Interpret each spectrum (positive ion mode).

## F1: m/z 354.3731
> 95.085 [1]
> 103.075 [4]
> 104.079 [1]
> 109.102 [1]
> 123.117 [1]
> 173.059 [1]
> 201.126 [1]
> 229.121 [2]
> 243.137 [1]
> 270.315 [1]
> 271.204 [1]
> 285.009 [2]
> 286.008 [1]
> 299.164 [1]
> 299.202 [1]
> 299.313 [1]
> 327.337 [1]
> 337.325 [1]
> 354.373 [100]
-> Best ion formula, uncertain: C23H48NO+. This scan alone may not settle the call. Elutes at 1906 s.

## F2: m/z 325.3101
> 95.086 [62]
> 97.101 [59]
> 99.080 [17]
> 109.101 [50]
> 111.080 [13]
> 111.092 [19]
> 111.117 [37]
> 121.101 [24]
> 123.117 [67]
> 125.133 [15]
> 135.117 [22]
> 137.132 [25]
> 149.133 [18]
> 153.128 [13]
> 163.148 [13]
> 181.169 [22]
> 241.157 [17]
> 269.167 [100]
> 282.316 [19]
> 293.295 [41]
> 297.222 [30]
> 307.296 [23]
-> C21H41O2+; most likely C21H40O2 as [M+H]+. No structure assigned. Elutes at 1856 s.
Annotated peaks: 95.086: C7H11+ | 97.101: C7H13+ | 99.080: C6H11O+ | 109.101: C8H13+ | 111.080: C7H11O+ | 111.117: C8H15+ | 121.101: C9H13+ | 123.117: C9H15+ | 125.133: C9H17+ | 135.117: C10H15+ | 137.132: C10H17+ | 149.133: C11H17+ | 153.128: C10H17O+ | 163.148: C12H19+

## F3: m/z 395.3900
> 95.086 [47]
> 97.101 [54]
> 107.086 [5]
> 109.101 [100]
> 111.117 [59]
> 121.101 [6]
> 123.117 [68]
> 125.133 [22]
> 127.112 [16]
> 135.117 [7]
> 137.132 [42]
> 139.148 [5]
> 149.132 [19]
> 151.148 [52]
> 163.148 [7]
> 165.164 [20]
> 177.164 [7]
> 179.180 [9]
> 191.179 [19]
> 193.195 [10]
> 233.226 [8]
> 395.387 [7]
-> C26H51O2+; most likely C26H50O2 as [M+H]+. No structure assigned. Elutes at 1845 s.
Annotated peaks: 95.086: C7H11+ | 97.101: C7H13+ | 107.086: C8H11+ | 109.101: C8H13+ | 111.117: C8H15+ | 121.101: C9H13+ | 123.117: C9H15+ | 125.133: C9H17+ | 127.112: C8H15O+ | 135.117: C10H15+ | 137.132: C10H17+ | 139.148: C10H19+ | 149.132: C11H17+ | 151.148: C11H19+ | 163.148: C12H19+ | 165.164: C12H21+ | 177.164: C13H21+ | 179.180: C13H23+ | 191.179: C14H23+ | 193.195: C14H25+ | 395.387: C26H51O2+ (precursor)

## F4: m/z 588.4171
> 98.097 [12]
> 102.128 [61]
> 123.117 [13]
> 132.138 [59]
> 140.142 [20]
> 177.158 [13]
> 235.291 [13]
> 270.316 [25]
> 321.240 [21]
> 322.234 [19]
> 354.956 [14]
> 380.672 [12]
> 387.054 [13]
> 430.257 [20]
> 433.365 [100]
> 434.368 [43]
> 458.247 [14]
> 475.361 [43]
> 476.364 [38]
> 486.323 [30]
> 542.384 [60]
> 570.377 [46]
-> Fragments with one fitting formula: 140.142 C9H18N+, 132.138 C7H18NO+, 123.117 C9H15+, 102.128 C6H16N+, 98.097 C6H12N+. Elutes at 1891 s.

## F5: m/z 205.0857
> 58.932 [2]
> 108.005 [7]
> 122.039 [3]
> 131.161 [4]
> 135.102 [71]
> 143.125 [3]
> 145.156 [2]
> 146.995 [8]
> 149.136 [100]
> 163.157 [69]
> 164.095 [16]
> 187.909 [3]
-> Composition C12H13O3+; not identified further. This scan alone may not settle the call. Much of the strong signal is not assigned to this ion. Elutes at 1898 s.

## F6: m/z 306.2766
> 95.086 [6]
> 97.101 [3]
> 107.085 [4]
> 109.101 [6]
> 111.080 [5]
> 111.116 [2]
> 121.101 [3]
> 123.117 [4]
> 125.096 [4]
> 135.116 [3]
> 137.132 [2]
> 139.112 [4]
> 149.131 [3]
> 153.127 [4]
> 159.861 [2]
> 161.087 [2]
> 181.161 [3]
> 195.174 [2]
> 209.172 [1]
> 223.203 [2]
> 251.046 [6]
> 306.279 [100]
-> Best ion formula, uncertain: C20H36NO+. Elutes at 1849 s.
Annotated peaks: 95.086: C7H11+ | 97.101: C7H13+ | 107.085: C8H11+ | 109.101: C8H13+ | 111.080: C7H11O+ | 111.116: C8H15+ | 121.101: C9H13+ | 123.117: C9H15+ | 125.096: C8H13O+ | 135.116: C10H15+ | 137.132: C10H17+ | 139.112: C9H15O+ | 149.131: C11H17+ | 153.127: C10H17O+ | 195.174: C13H23O+ | 306.279: C20H36NO+ (precursor)

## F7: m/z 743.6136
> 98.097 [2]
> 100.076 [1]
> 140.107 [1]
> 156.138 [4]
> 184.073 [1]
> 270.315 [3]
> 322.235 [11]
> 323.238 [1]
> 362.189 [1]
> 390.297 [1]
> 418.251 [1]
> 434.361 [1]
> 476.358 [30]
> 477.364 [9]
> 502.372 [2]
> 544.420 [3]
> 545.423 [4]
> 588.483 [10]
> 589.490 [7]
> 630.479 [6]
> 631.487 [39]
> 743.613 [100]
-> Formula candidates: C42H83N2O8+, score 0.19. Elutes at 1894 s.

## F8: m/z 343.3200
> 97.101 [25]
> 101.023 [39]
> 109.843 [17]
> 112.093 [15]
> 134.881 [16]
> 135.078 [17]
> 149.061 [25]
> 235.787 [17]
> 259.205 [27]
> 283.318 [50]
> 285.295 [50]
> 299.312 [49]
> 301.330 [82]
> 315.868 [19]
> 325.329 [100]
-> Best ion formula, uncertain: C21H43O3+. This scan alone may not settle the call. Elutes at 1846 s.

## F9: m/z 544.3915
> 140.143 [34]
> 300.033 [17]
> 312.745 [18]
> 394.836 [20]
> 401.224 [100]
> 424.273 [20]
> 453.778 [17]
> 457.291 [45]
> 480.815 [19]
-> Fragments with one fitting formula: 140.143 C9H18N+. Formula candidates: C40H50N+, score 0.28. Elutes at 1894 s.

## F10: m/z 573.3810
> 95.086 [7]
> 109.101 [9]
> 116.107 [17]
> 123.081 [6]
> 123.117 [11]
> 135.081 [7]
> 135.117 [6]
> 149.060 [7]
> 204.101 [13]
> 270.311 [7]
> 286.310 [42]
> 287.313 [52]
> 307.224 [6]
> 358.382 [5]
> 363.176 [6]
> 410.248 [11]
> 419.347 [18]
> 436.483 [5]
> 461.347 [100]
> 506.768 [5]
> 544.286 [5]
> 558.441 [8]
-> Fragments with one fitting formula: 135.117 C10H15+, 135.081 C9H11O+, 123.117 C9H15+, 109.101 C8H13+, 95.086 C7H11+. Elutes at 1871 s.

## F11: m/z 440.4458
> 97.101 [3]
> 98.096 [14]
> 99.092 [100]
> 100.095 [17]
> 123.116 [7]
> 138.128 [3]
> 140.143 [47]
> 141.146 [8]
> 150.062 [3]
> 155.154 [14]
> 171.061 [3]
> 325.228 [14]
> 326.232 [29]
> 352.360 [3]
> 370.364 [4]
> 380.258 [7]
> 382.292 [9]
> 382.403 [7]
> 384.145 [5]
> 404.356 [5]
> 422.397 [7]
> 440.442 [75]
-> Best ion formula, uncertain: C28H58NO2+. This scan alone may not settle the call. Elutes at 1852 s.

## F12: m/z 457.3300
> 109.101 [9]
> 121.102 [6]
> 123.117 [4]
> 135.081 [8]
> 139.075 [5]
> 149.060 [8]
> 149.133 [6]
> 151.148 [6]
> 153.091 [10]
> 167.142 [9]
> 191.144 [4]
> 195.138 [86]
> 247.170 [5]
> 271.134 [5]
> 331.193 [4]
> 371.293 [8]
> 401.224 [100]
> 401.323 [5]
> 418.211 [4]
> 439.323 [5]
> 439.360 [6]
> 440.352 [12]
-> Best ion formula, uncertain: C29H45O4+. This scan alone may not settle the call. Elutes at 1823 s.

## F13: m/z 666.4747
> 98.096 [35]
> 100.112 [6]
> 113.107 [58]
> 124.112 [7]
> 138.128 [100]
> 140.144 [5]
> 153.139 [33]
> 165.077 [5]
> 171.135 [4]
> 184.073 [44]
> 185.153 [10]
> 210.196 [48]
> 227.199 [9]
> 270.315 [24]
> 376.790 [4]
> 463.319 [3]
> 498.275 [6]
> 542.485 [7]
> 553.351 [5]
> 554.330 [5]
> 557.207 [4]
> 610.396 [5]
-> Fragments with one fitting formula: 153.139 C9H17N2+, 138.128 C9H16N+, 124.112 C8H14N+, 113.107 C6H13N2+, 100.112 C6H14N+, 98.096 C6H12N+. Elutes at 1878 s.

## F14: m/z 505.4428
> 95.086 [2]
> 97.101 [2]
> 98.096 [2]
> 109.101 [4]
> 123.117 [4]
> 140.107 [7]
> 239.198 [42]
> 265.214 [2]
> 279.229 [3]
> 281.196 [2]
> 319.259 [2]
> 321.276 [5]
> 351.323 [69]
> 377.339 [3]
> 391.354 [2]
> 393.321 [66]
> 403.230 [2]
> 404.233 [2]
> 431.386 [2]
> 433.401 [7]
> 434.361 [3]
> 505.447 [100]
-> Fragments with one fitting formula: 123.117 C9H15+, 109.101 C8H13+. Elutes at 1880 s.

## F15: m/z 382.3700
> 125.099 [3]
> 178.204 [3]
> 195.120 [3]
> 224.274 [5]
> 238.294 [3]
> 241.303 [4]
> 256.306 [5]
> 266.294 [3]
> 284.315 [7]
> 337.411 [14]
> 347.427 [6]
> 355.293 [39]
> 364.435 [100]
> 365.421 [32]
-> Composition C24H48NO2+; not identified further. This scan alone may not settle the call. Much of the strong signal is not assigned to this ion. Elutes at 1839 s.

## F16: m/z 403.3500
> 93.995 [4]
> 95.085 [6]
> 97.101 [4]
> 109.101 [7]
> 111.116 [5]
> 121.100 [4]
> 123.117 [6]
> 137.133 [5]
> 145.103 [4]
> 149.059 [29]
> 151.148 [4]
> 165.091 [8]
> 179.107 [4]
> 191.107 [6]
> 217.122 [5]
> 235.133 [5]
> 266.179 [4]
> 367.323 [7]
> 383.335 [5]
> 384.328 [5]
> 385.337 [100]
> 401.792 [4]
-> Fragments with one fitting formula: 123.117 C9H15+, 109.101 C8H13+, 95.085 C7H11+. Elutes at 1827 s.

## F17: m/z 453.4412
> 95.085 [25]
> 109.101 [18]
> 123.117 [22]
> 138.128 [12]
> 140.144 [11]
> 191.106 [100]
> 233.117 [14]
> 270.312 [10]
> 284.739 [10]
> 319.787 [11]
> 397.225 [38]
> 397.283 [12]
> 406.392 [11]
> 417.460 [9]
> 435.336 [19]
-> Fragments with one fitting formula: 140.144 C9H18N+, 138.128 C9H16N+, 123.117 C9H15+, 109.101 C8H13+, 95.085 C7H11+. Elutes at 1851 s.

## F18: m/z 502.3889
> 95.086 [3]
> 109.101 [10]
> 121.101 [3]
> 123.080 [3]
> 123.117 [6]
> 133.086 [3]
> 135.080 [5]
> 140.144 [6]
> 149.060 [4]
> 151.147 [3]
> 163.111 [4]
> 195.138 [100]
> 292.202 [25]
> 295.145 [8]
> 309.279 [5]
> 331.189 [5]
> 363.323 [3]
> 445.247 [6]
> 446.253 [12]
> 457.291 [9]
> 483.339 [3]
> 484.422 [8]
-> Fragments with one fitting formula: 140.144 C9H18N+, 123.117 C9H15+, 109.101 C8H13+. Formula candidates: C31H52NO4+, score 0.49. Elutes at 1830 s.

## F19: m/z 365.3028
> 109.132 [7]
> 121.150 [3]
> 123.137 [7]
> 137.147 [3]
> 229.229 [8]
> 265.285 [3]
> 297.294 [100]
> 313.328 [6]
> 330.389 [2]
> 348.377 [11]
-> Best ion formula, uncertain: C23H41O3+. This scan alone may not settle the call. Much of the strong signal is not assigned to this ion. Elutes at 1845 s.

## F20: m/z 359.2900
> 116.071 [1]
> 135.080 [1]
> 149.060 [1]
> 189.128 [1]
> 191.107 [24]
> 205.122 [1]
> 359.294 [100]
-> Best ion formula, uncertain: C24H39O2+. Elutes at 1870 s.
Annotated peaks: 191.107: C12H15O2+ | 359.294: C24H39O2+ (precursor)

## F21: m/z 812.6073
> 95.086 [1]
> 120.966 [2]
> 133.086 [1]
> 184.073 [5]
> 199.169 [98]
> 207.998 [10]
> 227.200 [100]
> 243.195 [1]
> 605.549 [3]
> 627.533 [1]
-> [M+NH4]+ of C42H82O13; probably CCCCCCCCCCCC(=O)OCCOCCOCCOCCOCCOCCOCCOCCOCCOCCOC(=O)CCCCCCCCC or a near isomer. Elutes at 1853 s.
Annotated peaks: 199.169: C12H23O2+ | 227.200: C14H27O2+

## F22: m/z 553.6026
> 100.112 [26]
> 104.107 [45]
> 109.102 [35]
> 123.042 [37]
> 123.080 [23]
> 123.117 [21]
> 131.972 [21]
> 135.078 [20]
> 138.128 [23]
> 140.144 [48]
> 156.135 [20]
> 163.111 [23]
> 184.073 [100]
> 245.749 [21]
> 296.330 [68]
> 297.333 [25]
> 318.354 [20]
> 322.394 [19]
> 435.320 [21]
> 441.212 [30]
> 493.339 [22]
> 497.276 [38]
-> Fragments with one fitting formula: 140.144 C9H18N+, 138.128 C9H16N+, 123.117 C9H15+, 109.102 C8H13+, 104.107 C5H14NO+, 100.112 C6H14N+. Elutes at 1857 s.

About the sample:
Sample origin: Homo sapiens
Mass spectrometer: LTQ Orbitrap Velos
Material: primary human airway epithelial cells
Method: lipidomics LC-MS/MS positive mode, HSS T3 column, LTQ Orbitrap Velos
Treatment: icMERS-CoV infection
Time: 24 h
Study: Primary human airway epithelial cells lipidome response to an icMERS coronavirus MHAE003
